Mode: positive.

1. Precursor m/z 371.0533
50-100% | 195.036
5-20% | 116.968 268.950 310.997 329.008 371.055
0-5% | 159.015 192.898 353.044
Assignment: Reads as metal adduct ion. Confidence 0.78. tR 28.0 min.

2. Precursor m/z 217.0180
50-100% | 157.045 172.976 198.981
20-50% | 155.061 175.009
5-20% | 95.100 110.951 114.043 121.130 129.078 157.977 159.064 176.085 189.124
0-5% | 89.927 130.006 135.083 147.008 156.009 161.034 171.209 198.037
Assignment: Neutral losses: C2H2O to 175.009. tR 27.3 min.

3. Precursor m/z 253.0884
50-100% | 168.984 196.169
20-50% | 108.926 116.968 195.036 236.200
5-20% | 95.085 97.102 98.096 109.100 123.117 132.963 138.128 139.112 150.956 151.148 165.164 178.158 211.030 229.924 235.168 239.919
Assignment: Fragments with one fitting formula: 139.112 C9H15O+, 123.117 C9H15+, 97.102 C7H13+. tR 27.6 min.

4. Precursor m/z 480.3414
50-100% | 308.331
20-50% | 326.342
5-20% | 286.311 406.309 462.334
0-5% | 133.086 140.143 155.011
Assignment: Probably LPE O-19:1, C24H50NO6P, as [M+H]+. Confidence 0.86. tR 29.0 min.
Fragment ions: 462.334 C24H49NO5P+ loss of H2O; 406.309 C21H45NO4P+ loss of C3H6O2; 326.342 C21H44NO+; 308.331 C21H42N+; 286.311 C18H40NO+

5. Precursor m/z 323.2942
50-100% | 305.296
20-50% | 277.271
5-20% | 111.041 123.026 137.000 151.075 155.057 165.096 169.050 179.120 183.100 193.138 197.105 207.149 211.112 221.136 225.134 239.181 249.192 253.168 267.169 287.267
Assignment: The ion is C21H39O2+. A better scan would help confirm this. Much of the strong signal is not assigned to this ion. tR 27.3 min.

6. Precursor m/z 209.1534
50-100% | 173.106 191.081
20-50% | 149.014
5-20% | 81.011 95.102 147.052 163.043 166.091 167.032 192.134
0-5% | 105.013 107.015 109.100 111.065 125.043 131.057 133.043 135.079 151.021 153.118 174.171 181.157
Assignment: The ion is C13H21O2+. A better scan would help confirm this. Much of the strong signal is not assigned to this ion. tR 27.8 min.

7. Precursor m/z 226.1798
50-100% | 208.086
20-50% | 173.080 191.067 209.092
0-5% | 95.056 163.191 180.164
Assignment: The ion is C13H24NO2+. A better scan would help confirm this. Much of the strong signal is not assigned to this ion. tR 27.7 min.

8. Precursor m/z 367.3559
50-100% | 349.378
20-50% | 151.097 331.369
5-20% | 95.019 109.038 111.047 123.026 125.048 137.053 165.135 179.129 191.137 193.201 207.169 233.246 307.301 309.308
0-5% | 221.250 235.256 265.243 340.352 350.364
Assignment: Tentative composition C24H47O2+. Much of the strong signal is not assigned to this ion. tR 27.8 min.

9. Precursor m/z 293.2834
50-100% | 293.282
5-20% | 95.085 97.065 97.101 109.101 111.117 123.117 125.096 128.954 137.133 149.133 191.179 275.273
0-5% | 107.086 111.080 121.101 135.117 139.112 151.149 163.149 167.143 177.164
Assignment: The ion is C20H37O+. Confidence 1.00. tR 27.5 min.
Fragment ions: 293.282 C20H37O+ precursor; 275.273 C20H35+ loss of H2O; 191.179 C14H23+; 177.164 C13H21+; 167.143 C11H19O+; 163.149 C12H19+; 151.149 C11H19+; 149.133 C11H17+; 139.112 C9H15O+; 137.133 C10H17+; 135.117 C10H15+; 125.096 C8H13O+; 123.117 C9H15+; 121.101 C9H13+; 111.117 C8H15+; 111.080 C7H11O+; 109.101 C8H13+; 107.086 C8H11+; 97.101 C7H13+; 97.065 C6H9O+; 95.085 C7H11+

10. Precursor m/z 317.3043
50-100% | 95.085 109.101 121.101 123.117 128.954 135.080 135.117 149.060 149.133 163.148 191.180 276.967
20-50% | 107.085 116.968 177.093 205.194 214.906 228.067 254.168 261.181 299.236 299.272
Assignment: Tentative composition C19H41O3+. A better scan would help confirm this. tR 28.8 min.

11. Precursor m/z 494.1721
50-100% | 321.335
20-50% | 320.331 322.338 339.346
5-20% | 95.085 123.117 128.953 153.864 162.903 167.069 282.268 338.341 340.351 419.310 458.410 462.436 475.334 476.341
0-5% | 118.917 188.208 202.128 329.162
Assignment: Fragments with one fitting formula: 123.117 C9H15+, 95.085 C7H11+. tR 26.9 min.

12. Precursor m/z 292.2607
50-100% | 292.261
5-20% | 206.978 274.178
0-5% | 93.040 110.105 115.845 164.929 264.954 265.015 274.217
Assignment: Tentative composition C17H35NNaO+. This ion alone may not settle the call. tR 27.5 min.

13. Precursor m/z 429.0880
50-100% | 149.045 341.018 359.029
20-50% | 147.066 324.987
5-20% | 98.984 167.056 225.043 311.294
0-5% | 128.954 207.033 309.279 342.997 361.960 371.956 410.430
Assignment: Reads as siloxane background ion. Confidence 0.95. tR 26.9 min.

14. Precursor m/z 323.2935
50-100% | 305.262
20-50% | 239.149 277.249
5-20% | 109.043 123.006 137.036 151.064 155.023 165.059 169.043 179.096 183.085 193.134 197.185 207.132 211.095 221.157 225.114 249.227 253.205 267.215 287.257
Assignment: The ion is C21H39O2+. A better scan would help confirm this. Much of the strong signal is not assigned to this ion. tR 28.3 min.

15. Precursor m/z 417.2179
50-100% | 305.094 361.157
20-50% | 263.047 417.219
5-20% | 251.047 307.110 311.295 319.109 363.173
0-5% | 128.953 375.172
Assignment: Neutral losses: C4H8 to 361.157. Tentative formulas, best first: C24H34O4P+ (90% of fragment height). tR 28.8 min.

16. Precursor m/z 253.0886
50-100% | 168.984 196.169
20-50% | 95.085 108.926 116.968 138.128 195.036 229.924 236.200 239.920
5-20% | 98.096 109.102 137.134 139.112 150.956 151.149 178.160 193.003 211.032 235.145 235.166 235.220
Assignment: Fragments with one fitting formula: 139.112 C9H15O+, 109.102 C8H13+, 95.085 C7H11+. tR 28.7 min.

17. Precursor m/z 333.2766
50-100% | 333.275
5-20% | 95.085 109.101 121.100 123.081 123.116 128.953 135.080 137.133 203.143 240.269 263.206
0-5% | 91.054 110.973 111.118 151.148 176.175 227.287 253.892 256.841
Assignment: Tentative composition C20H38NaO2+. This ion alone may not settle the call. tR 27.3 min.

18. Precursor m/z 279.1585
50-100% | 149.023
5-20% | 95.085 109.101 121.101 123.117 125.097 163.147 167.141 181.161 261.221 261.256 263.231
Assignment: Ion C16H23O4+, likely [M+H]+ of C16H22O4; structure open. Likely class: Benzene and substituted derivatives. Confidence 0.92. tR 28.6 min.
Fragment ions: 149.023 C8H5O3+; 125.097 C8H13O+; 123.117 C9H15+; 121.101 C9H13+; 109.101 C8H13+; 95.085 C7H11+
Chance of each structure for C16H22O4 [M+H]+: Dibutyl phthalate, CCCCOC(=O)c1ccccc1C(=O)OCCCC (0.30); Diisobutyl phthalate, CC(C)COC(=O)c1ccccc1C(=O)OCC(C)C (0.07); MEHP, CCCCC(CC)COC(=O)c1ccccc1C(=O)O (0.05); not listed (0.58)

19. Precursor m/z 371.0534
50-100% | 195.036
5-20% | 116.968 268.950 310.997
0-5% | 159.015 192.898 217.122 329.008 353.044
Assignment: Reads as metal adduct ion. Confidence 0.78. tR 27.0 min.

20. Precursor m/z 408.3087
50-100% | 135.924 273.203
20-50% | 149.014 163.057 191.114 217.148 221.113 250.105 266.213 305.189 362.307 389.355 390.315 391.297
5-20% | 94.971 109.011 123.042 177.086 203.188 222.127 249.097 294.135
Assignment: Tentative composition C24H42NO4+. A better scan would help confirm this. Much of the strong signal is not assigned to this ion. tR 27.6 min.

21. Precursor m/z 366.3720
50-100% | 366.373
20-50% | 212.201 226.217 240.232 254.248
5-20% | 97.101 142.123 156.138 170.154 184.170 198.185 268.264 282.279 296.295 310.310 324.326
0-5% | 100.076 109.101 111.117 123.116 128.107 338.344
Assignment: Tentatively N-pentylnonadec-9-enamide, CCCCCCCCCC=CCCCCCCCC(=O)NCCCCC or a related isomer (C24H47NO, [M+H]+). Likely class: Fatty Acyls. Confidence 0.52. tR 28.3 min.
Fragment ions: 366.373 C24H48NO+ precursor; 324.326 C21H42NO+ loss of C3H6; 310.310 C20H40NO+ loss of C4H8; 296.295 C19H38NO+ loss of C5H10; 282.279 C18H36NO+ loss of C6H12; 268.264 C17H34NO+ loss of C7H14; 254.248 C16H32NO+; 240.232 C15H30NO+; 226.217 C14H28NO+; 212.201 C13H26NO+; 198.185 C12H24NO+; 184.170 C11H22NO+; 170.154 C10H20NO+; 156.138 C9H18NO+; 142.123 C8H16NO+; 128.107 C7H14NO+; 123.116 C9H15+; 111.117 C8H15+; 109.101 C8H13+; 100.076 C5H10NO+; 97.101 C7H13+

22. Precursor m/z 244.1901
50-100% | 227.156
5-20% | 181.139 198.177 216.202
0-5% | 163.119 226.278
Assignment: The ion is C13H26NO3+. A better scan would help confirm this. Much of the strong signal is not assigned to this ion. tR 27.6 min.

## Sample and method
Organism: Homo sapiens
MS platform: LTQ Orbitrap Velos
Study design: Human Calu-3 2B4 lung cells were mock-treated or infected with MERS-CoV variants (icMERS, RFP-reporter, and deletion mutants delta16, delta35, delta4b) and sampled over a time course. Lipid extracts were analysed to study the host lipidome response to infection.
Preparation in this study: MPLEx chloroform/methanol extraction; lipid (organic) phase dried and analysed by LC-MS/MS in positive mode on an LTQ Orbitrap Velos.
Run details: treatment: MERS-CoV delta16 mutant infection; method: lipidomics, positive mode; time: 0 hours; material: Calu-3 2B4 cells
Dataset: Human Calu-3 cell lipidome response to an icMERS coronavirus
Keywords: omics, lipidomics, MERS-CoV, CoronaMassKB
